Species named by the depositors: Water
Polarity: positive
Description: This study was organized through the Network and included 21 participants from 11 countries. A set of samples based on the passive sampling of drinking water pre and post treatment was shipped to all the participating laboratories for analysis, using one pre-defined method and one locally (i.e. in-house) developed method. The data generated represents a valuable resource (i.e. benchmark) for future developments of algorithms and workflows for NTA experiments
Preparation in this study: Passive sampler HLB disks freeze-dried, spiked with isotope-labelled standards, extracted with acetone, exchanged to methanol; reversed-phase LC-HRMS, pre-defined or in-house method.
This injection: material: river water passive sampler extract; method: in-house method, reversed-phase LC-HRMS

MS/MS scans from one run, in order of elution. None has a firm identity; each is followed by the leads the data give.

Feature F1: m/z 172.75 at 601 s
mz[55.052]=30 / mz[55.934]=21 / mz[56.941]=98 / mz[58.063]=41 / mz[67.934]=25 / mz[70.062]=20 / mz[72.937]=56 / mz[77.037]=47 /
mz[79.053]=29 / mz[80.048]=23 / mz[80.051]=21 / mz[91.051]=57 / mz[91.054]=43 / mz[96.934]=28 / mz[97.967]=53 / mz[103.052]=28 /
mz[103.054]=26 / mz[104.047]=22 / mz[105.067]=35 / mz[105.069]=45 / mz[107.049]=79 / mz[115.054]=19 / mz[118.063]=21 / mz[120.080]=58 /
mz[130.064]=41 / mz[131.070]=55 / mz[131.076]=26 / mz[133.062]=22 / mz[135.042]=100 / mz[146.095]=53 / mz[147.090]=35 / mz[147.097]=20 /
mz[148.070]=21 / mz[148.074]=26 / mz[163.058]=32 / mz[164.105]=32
No confident match or formula.

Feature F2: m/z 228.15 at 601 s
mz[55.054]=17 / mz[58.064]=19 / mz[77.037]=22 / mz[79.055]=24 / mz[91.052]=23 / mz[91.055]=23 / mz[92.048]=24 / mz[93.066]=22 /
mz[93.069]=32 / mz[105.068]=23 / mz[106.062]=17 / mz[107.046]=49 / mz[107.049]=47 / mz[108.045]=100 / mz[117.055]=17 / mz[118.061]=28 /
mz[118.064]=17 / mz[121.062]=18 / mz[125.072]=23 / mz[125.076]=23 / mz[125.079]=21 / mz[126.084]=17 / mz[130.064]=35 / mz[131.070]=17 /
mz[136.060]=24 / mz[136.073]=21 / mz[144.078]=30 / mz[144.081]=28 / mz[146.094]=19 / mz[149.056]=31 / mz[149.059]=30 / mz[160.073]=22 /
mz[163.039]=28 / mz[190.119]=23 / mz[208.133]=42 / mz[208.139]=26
Low-mass fragments fit 144.081 C10H10N+, 55.054 C4H7+.

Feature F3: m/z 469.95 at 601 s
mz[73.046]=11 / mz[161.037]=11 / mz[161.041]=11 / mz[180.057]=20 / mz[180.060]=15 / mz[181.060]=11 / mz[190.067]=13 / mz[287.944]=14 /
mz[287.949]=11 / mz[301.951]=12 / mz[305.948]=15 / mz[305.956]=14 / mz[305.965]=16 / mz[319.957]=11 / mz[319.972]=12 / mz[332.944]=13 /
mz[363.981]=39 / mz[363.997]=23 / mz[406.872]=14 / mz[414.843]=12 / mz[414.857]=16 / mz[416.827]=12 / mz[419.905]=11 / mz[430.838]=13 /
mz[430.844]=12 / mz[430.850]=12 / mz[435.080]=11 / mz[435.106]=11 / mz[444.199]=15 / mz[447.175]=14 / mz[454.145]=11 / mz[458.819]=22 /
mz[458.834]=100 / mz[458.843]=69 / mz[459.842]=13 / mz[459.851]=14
Reads as inorganic or metal-containing ion.

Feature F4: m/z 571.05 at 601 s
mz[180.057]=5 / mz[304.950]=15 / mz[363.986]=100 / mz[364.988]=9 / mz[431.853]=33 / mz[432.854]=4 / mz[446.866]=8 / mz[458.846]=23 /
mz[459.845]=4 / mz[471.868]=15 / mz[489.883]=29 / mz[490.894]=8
Reads as inorganic or metal-containing ion.

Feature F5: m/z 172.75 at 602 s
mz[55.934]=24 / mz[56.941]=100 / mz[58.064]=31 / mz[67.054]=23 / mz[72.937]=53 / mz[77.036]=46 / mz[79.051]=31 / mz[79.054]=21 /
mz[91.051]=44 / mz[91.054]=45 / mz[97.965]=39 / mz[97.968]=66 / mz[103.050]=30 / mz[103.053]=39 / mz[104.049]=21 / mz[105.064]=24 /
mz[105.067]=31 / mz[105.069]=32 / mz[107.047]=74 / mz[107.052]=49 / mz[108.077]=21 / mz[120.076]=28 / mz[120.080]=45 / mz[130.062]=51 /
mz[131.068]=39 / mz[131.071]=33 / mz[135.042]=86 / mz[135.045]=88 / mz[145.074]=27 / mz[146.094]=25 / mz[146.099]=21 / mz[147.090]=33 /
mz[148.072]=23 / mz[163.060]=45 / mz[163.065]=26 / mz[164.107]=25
No confident match or formula.

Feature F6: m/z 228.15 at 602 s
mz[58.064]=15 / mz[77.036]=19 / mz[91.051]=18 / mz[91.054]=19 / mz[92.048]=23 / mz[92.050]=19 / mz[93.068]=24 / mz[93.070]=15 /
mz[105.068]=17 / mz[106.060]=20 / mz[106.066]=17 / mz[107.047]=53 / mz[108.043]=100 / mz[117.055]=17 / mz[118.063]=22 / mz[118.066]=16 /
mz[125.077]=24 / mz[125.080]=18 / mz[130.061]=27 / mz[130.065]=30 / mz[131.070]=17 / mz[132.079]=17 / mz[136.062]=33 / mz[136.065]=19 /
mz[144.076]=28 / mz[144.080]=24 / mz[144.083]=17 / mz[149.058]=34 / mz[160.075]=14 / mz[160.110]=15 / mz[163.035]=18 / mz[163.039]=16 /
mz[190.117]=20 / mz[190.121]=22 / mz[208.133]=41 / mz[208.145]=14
Low-mass fragments fit 130.065 C9H8N+, 93.070 C7H9+. Often a marker: 130.065 (indole methylene); isomers are possible.

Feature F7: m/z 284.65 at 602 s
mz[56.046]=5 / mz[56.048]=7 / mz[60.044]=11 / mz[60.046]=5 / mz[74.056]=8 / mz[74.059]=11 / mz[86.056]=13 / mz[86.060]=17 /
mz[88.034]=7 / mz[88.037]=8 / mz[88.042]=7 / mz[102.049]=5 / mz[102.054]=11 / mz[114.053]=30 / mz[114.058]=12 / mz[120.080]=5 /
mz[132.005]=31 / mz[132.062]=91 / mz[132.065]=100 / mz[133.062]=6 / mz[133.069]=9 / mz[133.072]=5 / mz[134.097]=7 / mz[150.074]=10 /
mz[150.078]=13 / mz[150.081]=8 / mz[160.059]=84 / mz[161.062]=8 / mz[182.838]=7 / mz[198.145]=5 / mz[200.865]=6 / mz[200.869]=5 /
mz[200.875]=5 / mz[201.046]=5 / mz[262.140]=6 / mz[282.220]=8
Not annotated.

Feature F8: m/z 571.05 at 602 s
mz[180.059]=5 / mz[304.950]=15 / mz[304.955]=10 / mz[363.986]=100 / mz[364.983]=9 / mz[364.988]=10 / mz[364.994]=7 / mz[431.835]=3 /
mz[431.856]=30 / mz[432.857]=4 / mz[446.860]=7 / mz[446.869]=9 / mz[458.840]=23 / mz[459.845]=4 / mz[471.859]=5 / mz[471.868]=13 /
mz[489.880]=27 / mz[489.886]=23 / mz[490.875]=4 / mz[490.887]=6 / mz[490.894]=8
Reads as inorganic or metal-containing ion.

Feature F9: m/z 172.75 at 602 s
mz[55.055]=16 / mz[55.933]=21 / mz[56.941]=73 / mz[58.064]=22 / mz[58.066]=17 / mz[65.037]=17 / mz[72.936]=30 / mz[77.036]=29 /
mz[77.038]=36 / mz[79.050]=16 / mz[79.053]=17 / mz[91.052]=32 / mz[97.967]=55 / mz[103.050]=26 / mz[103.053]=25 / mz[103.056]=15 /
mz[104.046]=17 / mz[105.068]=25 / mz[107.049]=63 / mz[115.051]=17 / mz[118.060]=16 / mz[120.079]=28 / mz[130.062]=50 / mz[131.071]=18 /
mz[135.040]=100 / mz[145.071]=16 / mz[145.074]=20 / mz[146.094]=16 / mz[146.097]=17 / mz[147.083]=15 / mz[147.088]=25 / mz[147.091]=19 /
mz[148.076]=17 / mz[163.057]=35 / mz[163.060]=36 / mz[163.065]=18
No annotation.

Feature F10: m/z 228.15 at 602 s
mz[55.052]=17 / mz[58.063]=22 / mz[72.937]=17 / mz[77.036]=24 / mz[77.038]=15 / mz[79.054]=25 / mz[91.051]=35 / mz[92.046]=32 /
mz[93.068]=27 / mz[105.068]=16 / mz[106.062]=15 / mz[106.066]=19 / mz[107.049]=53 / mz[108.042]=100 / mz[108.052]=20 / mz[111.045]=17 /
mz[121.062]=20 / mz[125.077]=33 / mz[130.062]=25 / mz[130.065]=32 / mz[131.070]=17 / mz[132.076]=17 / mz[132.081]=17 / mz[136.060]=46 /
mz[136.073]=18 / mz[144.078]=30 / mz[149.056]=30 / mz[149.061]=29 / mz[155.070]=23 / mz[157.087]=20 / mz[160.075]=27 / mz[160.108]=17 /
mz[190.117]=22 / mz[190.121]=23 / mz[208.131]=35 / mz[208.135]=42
Low-mass fragments fit 132.081 C9H10N+, 130.065 C9H8N+, 79.054 C6H7+, 77.038 C6H5+. Often a marker: 130.065 (indole methylene); isomers are possible.

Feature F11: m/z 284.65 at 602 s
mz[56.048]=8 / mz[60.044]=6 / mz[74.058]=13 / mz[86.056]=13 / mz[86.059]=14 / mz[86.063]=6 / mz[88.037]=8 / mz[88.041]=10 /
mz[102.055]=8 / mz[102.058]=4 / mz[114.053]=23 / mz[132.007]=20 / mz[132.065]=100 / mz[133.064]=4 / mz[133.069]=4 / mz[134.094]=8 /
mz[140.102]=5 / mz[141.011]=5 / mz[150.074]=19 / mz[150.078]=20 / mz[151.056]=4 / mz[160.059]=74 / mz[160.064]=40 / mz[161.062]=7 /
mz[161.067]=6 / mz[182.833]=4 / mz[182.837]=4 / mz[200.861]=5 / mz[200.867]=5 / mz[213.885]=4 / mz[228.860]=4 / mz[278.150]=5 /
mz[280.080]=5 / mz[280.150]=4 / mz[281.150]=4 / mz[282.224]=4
Unknown.

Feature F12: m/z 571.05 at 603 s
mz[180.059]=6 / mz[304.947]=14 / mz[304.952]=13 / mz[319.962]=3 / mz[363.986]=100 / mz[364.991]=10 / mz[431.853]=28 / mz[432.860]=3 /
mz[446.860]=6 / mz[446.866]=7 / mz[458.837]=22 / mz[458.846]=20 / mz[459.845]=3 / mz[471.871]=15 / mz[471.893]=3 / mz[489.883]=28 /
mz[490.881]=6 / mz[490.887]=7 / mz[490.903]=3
Reads as inorganic or metal-containing ion.

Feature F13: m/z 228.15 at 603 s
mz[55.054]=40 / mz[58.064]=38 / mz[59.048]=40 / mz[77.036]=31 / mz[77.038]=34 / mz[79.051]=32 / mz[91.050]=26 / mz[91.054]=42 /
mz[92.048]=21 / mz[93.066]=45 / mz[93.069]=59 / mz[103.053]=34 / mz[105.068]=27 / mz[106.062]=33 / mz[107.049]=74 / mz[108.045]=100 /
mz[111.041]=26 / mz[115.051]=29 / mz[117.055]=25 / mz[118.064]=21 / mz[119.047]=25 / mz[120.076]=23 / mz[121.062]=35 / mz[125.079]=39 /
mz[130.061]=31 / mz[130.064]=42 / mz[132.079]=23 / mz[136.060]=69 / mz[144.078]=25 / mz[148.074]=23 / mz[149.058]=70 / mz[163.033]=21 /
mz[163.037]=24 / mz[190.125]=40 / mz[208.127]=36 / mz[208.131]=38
Low-mass fragments fit 77.038 C6H5+, 55.054 C4H7+.

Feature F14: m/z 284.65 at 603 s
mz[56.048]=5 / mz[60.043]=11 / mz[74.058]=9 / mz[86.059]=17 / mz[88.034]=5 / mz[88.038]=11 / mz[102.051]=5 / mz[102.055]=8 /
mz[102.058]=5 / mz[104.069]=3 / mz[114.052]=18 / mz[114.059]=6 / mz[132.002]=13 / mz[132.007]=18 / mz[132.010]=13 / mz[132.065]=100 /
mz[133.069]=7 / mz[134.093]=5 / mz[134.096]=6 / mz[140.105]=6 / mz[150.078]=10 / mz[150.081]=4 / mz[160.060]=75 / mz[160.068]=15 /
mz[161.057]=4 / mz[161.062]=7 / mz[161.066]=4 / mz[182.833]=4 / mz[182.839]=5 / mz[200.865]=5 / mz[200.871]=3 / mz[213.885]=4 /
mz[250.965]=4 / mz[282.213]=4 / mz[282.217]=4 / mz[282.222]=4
Unassigned.

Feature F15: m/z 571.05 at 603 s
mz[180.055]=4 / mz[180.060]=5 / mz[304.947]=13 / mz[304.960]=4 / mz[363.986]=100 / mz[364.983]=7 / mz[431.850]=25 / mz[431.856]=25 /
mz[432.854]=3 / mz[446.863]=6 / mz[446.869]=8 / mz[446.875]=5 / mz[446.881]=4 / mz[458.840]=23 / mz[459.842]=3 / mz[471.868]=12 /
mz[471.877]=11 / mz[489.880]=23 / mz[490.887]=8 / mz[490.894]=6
Reads as inorganic or metal-containing ion.
